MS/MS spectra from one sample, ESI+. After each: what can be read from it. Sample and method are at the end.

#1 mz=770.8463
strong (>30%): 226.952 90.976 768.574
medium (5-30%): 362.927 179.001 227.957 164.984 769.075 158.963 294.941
Likely salt cluster ion: C8H15O23P2Na10+. A better scan would help confirm this. Confidence 0.72. Retention time: 27.3 min.

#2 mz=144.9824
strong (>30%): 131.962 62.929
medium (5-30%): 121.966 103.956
Reads as inorganic or metal-containing ion. Confidence 0.80. Retention time: 27.3 min.

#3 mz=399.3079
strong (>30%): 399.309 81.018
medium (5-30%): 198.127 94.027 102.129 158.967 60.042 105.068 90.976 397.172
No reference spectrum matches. No confident formula. Retention time: 27.3 min.

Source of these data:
Organism: Pseudomonas aeruginosa
Mass spectrometer: timsTOF Pro
Preparation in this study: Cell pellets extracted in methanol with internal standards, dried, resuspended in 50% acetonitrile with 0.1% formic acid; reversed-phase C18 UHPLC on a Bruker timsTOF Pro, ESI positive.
Time: grown to OD600 about 2
Method: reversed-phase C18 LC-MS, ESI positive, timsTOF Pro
Material: bacterial cell pellet
Strain: isolate F2059
Medium: LB medium
Extract: methanol
Dataset: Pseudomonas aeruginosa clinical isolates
Tags: Pseudomonas aeruginosa
